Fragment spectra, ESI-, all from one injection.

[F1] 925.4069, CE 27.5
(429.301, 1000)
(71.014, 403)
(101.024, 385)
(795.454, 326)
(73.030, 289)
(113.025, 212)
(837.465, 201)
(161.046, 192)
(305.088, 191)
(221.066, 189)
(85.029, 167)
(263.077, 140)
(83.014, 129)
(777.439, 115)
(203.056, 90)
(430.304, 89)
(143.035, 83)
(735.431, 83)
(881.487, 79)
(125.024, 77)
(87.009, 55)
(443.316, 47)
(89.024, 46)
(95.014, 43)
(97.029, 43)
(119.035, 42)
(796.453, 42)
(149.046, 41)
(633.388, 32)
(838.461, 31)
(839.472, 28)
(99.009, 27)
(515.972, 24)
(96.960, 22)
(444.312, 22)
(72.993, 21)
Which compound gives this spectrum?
Tentative composition C45H65O20-. (p = 0.70).
Peak assignments: 71.014 = C3H3O2- | 73.030 = C3H5O2- | 83.014 = C4H3O2- | 85.029 = C4H5O2- | 87.009 = C3H3O3- | 89.024 = C3H5O3- | 95.014 = C5H3O2- | 97.029 = C5H5O2- | 101.024 = C4H5O3- | 113.025 = C5H5O3- | 119.035 = C4H7O4- | 125.024 = C6H5O3- | 143.035 = C6H7O4- | 149.046 = C5H9O5- | 161.046 = C6H9O5- | 203.056 = C8H11O6- | 263.077 = C10H15O8- | 305.088 = C12H17O9- | 429.301 = C27H41O4- | 443.316 = C28H43O4-

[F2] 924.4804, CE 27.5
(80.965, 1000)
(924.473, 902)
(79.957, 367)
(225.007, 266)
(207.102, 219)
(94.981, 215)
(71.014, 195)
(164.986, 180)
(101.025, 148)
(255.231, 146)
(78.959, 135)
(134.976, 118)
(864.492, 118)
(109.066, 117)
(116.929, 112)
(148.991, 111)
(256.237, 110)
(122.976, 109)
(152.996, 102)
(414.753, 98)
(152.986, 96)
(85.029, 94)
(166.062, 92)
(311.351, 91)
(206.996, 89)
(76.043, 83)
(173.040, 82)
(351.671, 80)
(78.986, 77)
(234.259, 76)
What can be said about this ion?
Low-mass fragments fit 109.066 C7H9O-, 101.025 C4H5O3-, 85.029 C4H5O2-, 71.014 C3H3O2-.

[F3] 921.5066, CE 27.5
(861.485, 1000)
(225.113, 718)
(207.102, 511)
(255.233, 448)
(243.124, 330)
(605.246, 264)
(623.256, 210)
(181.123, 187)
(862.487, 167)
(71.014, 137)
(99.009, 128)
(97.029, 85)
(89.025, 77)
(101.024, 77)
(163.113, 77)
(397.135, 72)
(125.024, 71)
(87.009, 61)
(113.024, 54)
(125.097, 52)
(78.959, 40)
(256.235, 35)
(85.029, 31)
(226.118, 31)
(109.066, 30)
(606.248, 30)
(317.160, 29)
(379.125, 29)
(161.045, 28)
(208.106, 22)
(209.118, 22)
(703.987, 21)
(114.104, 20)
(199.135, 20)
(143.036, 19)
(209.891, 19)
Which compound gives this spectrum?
Tentative composition C45H77O19-. (p = 0.59).
Peak assignments: 71.014 = C3H3O2- | 87.009 = C3H3O3- | 89.025 = C3H5O3- | 97.029 = C5H5O2- | 99.009 = C4H3O3- | 101.024 = C4H5O3- | 113.024 = C5H5O3- | 125.024 = C6H5O3- | 125.097 = C8H13O- | 163.113 = C11H15O- | 181.123 = C11H17O2- | 207.102 = C12H15O3- | 225.113 = C12H17O4- | 243.124 = C12H19O5- | 255.233 = C16H31O2- | 605.246 = C27H41O15- | 623.256 = C27H43O16- | 861.485 = C43H73O17- (C2H4O2 lost)

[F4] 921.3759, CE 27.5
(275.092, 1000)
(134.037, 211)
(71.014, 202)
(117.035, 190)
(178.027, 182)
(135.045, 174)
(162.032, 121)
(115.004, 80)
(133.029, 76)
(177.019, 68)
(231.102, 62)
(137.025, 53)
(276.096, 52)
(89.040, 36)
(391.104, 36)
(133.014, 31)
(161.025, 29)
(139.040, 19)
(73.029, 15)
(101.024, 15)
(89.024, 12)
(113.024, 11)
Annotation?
Low-mass fragments fit 115.004 C4H3O4-, 71.014 C3H3O2-.

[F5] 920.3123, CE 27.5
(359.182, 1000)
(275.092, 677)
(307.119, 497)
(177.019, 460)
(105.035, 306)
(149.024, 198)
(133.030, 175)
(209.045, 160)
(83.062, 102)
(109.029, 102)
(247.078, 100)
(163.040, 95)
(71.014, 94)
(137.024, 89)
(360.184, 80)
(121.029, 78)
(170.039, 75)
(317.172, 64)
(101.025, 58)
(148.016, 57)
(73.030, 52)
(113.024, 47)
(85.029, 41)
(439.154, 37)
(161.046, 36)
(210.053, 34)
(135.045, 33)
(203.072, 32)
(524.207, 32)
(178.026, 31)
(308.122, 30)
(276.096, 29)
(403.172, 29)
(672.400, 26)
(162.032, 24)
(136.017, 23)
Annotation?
Low-mass fragments fit 149.024 C8H5O3-, 137.024 C7H5O3-, 121.029 C7H5O2-, 109.029 C6H5O2-, 105.035 C7H5O-, 101.025 C4H5O3-, 83.062 C4H7N2-, 73.030 C3H5O2-, 71.014 C3H3O2-.

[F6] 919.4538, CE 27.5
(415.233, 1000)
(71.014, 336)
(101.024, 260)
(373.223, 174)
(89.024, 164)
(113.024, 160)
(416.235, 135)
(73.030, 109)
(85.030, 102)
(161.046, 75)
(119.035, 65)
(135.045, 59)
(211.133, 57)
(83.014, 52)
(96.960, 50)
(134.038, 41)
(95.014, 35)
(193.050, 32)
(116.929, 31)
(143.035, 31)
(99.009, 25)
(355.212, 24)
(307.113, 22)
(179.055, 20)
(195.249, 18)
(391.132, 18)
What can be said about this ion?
Tentative composition C44H71O20-. (p = 0.68).
Peak assignments: 71.014 = C3H3O2- | 73.030 = C3H5O2- | 83.014 = C4H3O2- | 85.030 = C4H5O2- | 89.024 = C3H5O3- | 101.024 = C4H5O3- | 113.024 = C5H5O3- | 119.035 = C4H7O4- | 135.045 = C8H7O2- | 161.046 = C6H9O5- | 373.223 = C19H33O7-

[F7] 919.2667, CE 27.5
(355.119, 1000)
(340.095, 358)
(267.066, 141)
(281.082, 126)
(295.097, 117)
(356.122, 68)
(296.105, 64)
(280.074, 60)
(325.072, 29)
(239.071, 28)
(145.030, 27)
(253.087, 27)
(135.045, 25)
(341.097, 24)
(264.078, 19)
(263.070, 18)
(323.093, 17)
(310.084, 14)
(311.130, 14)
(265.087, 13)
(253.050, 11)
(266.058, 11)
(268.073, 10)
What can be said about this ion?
Tentative composition C46H47O20-. (p = 0.70).
Peak assignments: 267.066 = C16H11O4- | 281.082 = C17H13O4- | 295.097 = C18H15O4- | 340.095 = C19H16O6-• | 355.119 = C20H19O6-

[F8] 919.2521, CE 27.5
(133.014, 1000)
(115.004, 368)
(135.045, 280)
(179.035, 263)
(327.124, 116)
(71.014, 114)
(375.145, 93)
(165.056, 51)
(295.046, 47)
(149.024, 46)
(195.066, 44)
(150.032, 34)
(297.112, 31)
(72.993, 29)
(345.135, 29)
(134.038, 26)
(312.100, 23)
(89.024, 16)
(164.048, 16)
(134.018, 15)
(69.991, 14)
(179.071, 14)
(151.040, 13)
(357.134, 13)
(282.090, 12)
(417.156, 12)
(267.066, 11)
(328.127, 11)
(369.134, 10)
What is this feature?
Tentative composition C42H47O23-. (p = 0.57).
Peak assignments: 71.014 = C3H3O2- | 115.004 = C4H3O4- | 133.014 = C4H5O5- | 135.045 = C8H7O2- | 149.024 = C8H5O3- | 165.056 = C9H9O3- | 179.035 = C9H7O4- | 195.066 = C10H11O4- | 375.145 = C20H23O7-

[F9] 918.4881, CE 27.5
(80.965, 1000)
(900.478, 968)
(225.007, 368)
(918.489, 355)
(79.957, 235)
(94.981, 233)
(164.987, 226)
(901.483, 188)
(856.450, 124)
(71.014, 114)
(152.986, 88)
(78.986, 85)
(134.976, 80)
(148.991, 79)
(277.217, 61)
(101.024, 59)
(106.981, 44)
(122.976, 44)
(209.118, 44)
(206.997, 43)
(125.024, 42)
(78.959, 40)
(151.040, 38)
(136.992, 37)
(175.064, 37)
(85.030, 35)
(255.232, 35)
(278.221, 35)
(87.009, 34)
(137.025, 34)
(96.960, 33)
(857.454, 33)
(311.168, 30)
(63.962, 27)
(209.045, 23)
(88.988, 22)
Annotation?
Precursor loses H2O to 900.478. Low-mass fragments fit 101.024 C4H5O3-, 71.014 C3H3O2-.

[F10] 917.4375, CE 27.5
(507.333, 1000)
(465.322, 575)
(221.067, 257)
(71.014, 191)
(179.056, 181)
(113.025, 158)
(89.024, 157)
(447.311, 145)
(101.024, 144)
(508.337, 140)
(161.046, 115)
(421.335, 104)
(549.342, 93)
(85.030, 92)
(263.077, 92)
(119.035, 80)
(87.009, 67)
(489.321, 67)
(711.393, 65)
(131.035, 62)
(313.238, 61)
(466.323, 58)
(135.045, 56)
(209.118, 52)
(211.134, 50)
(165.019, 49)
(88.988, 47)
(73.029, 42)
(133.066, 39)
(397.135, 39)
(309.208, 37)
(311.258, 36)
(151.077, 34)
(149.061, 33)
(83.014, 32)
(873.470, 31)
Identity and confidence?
Tentative composition C44H69O20-. (p = 0.65).
Peak assignments: 71.014 = C3H3O2- | 73.029 = C3H5O2- | 85.030 = C4H5O2- | 87.009 = C3H3O3- | 88.988 = C2HO4- | 89.024 = C3H5O3- | 101.024 = C4H5O3- | 113.025 = C5H5O3- | 119.035 = C4H7O4- | 131.035 = C5H7O4- | 135.045 = C8H7O2- | 161.046 = C6H9O5- | 179.056 = C6H11O6- | 209.118 = C12H17O3- | 211.134 = C12H19O3- | 221.067 = C8H13O7- | 263.077 = C10H15O8- | 313.238 = C18H33O4- | 421.335 = C26H45O4- | 507.333 = C29H47O7-
Ranked candidates for C42H66O18 [M+CH3COO]-: Thevetin B, COC1C(O)C(OC2CCC3(C)C(CCC4C3CCC3(C)C(C5=CC(=O)OC5)CCC43O)C2)OC(C)C1OC1OC(COC2OC(CO)C(O)C(O)C2O)C(O)C(O)C1O, p=15% | none of these, p=85%

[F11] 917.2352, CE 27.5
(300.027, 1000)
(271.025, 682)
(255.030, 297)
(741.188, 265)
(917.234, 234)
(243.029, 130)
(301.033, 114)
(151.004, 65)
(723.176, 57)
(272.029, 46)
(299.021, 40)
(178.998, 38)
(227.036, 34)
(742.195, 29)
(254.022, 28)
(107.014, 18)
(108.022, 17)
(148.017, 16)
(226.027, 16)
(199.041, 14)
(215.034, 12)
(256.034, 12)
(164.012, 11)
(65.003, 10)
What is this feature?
Ion formula C42H45O23-; adduct and structure open.

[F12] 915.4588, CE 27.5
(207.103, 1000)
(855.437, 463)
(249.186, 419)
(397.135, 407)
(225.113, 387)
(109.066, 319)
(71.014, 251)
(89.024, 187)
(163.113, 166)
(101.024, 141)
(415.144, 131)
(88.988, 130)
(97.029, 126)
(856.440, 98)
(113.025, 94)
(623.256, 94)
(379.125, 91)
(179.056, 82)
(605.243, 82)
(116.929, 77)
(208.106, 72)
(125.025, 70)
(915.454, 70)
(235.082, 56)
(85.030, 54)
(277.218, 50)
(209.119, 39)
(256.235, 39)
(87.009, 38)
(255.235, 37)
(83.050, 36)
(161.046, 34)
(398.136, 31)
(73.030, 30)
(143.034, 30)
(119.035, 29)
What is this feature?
Tentative composition C45H71O19-. Class: Steroids and steroid derivatives. (p = 0.80).
Peak assignments: 71.014 = C3H3O2- | 85.030 = C4H5O2- | 88.988 = C2HO4- | 89.024 = C3H5O3- | 97.029 = C5H5O2- | 101.024 = C4H5O3- | 109.066 = C7H9O- | 113.025 = C5H5O3- | 125.025 = C6H5O3- | 163.113 = C11H15O- | 179.056 = C6H11O6- | 207.103 = C12H15O3- | 225.113 = C12H17O4- | 249.186 = C16H25O2- | 277.218 = C18H29O2- | 379.125 = C15H23O11- | 397.135 = C15H25O12- | 623.256 = C27H43O16- | 915.454 = C45H71O19- (precursor)

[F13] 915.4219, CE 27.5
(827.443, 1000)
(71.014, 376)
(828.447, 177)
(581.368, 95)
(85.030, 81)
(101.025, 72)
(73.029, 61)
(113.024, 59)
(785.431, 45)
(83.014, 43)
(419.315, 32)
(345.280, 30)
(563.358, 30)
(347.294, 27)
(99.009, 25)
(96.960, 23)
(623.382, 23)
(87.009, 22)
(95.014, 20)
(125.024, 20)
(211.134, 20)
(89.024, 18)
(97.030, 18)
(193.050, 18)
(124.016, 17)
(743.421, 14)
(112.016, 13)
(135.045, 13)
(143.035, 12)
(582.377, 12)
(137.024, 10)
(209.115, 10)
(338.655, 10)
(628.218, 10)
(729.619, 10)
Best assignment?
Tentative composition C44H67O20-. (p = 0.57).
Peak assignments: 71.014 = C3H3O2- | 73.029 = C3H5O2- | 83.014 = C4H3O2- | 85.030 = C4H5O2- | 101.025 = C4H5O3- | 113.024 = C5H5O3- | 827.443 = C42H67O16- (C2O4 lost)

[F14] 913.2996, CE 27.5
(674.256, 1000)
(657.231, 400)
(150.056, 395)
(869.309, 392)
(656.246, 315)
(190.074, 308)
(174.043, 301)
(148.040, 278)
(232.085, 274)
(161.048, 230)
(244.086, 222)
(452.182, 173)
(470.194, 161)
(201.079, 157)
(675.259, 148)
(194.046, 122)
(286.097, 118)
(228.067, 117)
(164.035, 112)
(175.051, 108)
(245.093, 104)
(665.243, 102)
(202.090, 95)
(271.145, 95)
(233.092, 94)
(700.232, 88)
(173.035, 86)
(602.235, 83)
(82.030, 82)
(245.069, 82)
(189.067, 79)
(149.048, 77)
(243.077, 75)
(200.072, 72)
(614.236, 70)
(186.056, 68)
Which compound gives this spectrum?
Low-mass fragments fit 150.056 C8H8NO2-, 148.040 C8H6NO2-, 82.030 C4H4NO-.

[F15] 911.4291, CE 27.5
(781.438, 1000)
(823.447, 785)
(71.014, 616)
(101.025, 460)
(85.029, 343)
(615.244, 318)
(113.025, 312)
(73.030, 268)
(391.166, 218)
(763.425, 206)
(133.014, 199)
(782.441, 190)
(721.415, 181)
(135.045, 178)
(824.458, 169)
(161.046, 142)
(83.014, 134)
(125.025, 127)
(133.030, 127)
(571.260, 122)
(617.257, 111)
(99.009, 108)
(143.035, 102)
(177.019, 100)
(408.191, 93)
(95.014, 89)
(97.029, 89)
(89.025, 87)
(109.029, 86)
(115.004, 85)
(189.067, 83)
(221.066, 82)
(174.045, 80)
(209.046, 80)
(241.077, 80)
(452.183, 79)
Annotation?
Low-mass fragments fit 161.046 C6H9O5-, 125.025 C6H5O3-, 115.004 C4H3O4-, 113.025 C5H5O3-, 101.025 C4H5O3-, 99.009 C4H3O3-, 97.029 C5H5O2-, 95.014 C5H3O2-, 89.025 C3H5O3-, 85.029 C4H5O2-, 83.014 C4H3O2-, 73.030 C3H5O2-, 71.014 C3H3O2-.

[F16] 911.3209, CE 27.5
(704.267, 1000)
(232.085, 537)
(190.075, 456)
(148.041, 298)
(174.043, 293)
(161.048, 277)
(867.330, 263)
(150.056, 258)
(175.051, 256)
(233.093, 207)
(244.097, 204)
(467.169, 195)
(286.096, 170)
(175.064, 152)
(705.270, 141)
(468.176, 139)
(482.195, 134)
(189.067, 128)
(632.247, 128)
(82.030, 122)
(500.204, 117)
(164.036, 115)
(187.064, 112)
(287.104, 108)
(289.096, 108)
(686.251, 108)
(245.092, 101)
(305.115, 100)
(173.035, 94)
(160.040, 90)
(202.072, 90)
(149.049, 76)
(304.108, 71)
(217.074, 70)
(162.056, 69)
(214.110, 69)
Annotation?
Low-mass fragments fit 82.030 C4H4NO-.

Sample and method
Source given for the study: Adiantum capillus-veneris
Mass spectrometer: Q Exactive
Project: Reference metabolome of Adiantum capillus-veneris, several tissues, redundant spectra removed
